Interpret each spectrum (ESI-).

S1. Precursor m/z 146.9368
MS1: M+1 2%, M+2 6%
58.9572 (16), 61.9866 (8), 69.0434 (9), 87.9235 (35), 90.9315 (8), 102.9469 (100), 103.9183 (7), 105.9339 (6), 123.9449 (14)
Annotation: Reads as inorganic or metal-containing ion. Elutes at 6.9 min. CE 30.

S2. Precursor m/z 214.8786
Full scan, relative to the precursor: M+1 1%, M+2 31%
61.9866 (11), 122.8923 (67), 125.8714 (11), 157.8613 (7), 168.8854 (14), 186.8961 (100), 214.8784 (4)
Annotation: Reads as inorganic or metal-containing ion. Elutes at 6.9 min. CE 30.

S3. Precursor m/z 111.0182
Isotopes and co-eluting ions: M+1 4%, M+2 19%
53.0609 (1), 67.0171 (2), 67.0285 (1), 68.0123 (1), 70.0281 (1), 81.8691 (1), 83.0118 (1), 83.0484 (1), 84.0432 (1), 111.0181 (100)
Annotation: Precursor loses HNCO to 68.0123, CO2 to 67.0285. Elutes at 6.9 min. CE 30.

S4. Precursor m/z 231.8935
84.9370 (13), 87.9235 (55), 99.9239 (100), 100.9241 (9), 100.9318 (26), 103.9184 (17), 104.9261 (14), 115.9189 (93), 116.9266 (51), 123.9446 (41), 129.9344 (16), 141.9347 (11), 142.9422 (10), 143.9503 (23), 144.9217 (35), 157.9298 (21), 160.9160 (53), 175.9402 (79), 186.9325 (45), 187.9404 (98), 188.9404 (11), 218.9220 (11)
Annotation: Reads as inorganic or metal-containing ion. The spectrum may be mixed. Elutes at 6.9 min. CE 30.

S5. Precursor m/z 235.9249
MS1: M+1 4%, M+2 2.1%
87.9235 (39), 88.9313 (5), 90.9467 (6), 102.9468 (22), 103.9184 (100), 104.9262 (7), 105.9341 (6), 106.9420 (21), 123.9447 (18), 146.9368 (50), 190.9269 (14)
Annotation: Reads as inorganic or metal-containing ion. Elutes at 6.9 min. CE 30.

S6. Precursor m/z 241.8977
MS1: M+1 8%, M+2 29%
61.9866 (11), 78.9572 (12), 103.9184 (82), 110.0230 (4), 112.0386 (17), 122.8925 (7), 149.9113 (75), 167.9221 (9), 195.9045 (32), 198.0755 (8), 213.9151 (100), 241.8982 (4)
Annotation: Reads as inorganic or metal-containing ion. Elutes at 6.9 min. CE 30.

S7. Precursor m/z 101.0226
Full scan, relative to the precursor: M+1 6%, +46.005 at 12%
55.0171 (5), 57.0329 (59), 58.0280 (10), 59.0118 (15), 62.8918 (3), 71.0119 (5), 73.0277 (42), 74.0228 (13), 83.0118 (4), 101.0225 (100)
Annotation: Precursor loses CO to 73.0277, C2H2O to 59.0118, CO2 to 57.0329. Elutes at 6.9 min. CE 30.

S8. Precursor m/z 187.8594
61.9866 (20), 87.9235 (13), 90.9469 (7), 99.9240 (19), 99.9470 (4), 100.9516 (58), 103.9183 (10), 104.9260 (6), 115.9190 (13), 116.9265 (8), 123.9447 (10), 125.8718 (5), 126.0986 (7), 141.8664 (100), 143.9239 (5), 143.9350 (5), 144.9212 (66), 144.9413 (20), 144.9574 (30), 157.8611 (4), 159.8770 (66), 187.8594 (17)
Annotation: Reads as inorganic or metal-containing ion. The spectrum may be mixed. Elutes at 6.9 min. CE 30.

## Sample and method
Organism: Homo sapiens
This injection: genotype: SIRT3 knockdown (shSIRT3); treatment: nicotinamide 10 mM for 6 h, then pyruvate deprivation; strain: RKO; material: colorectal cancer cells; time: 72 h pyruvate deprivation; method: negative mode, HSS T3 reversed phase
Project: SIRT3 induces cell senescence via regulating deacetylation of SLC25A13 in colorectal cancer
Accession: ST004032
